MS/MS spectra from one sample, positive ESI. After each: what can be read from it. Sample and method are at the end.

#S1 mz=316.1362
S [40-100%]: [316.1360 [C12H23NNaO7+ (precursor)]]
M [10-40%]: [143.0312 [C4H8NaO4+], 196.0942 [C8H15NNaO3+]]
W [0-10%]: [86.0974 [C5H12N+], 91.9693, 154.0836 [C6H13NNaO2+], 201.0606, 202.0682 [C6H13NNaO5+], 203.0347, 205.0012, 218.1148, 221.0438, 226.9569, 290.1819]
Assignment: Ion C12H23NNaO7+, likely [M+Na]+ of C12H23NO7; structure open. Likely class: Carboxylic acids and derivatives. A better scan would help confirm this. (p = 0.90). RT 0.4 min.
Candidates for C12H23NO7 [M+Na]+, with the chance of each: CC(C)CC(NC(C=O)C(O)C(O)C(O)CO)C(=O)O: 0.07; CCC(C)C(NC(C=O)C(O)C(O)C(O)CO)C(=O)O (in silico): 0.07; other: 0.86

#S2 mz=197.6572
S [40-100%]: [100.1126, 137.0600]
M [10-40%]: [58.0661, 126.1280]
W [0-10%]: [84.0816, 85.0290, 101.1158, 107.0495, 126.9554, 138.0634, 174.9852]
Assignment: Unknown. RT 0.6 min.

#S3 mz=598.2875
S [40-100%]: [219.1020 [C13H15O3+]]
M [10-40%]: [189.0918 [C12H13O2+], 237.1119 [C13H17O4+]]
W [0-10%]: [137.0596 [C8H9O2+], 383.6873, 400.2882, 445.9514]
Assignment: The ion is C29H44NO12+. A better scan would help confirm this. (p = 0.93). RT 1.6 min.
Candidates for C29H40O12 [M+NH4]+, with the chance of each: COc1cc(C2c3c(cc(CO)c(O)c3CO)CC(CO)C2COC2OC(CO)C(C)C(O)C2O)cc(CO)c1O: 0.07; COc1cc2c(c(OC)c1O)C(c1cc(OC)c(OC)c(OC)c1)C(COC1OC(C)C(O)C(O)C1O)C(CO)C2: 0.04; other: 0.89

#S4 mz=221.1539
S [40-100%]: [90.9773]
M [10-40%]: [91.0550 [C7H7+], 105.0704 [C8H9+], 119.0859 [C9H11+], 133.1016 [C10H13+], 161.1328 [C12H17+], 175.1486 [C13H19+], 203.1436 [C14H19O+], 221.1536 [C14H21O2+ (precursor)]]
W [0-10%]: [67.0552 [C5H7+], 81.0706 [C6H9+], 93.0704 [C7H9+], 95.0863 [C7H11+], 107.0861 [C8H11+], 121.1015 [C9H13+], 129.0704, 135.0801 [C9H11O+], 147.0809 [C10H11O+], 151.0759 [C9H11O2+], 161.0977, 174.9851, 185.1330 [C14H17+]]
Assignment: The ion is C14H21O2+. (p = 1.00). RT 2.6 min.

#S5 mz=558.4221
S [40-100%]: [71.0864 [C5H11+], 89.0604 [C4H9O2+]]
M [10-40%]: [57.0708 [C4H9+], 85.1018 [C6H13+], 133.0861 [C6H13O3+], 177.1125 [C8H17O4+], 541.3947 [C27H57O10+], 558.4227 [C27H60NO10+ (precursor)]]
W [0-10%]: [69.0706 [C5H9+], 73.0654 [C4H9O+], 87.0447 [C4H7O2+], 107.0711 [C4H11O3+], 157.8491, 162.1978, 208.8808, 215.2003 [C13H27O2+], 259.2274 [C15H31O3+], 415.2553 [C18H39O10+], 542.2085]
Assignment: Tentatively CCCCCCCCCOCCOCCOCCOCCOCCOCCOCCOCCOCCO (C27H56O10, [M+NH4]+). Likely class: Organooxygen compounds. (p = 0.52). RT 4.3 min.
Candidates for C27H56O10 [M+NH4]+, with the chance of each: CCCCCCCCCOCCOCCOCCOCCOCCOCCOCCOCCOCCO: 0.52; other: 0.48

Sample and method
Source: Solanum tuberosum
Acquired on: Orbitrap
Sample: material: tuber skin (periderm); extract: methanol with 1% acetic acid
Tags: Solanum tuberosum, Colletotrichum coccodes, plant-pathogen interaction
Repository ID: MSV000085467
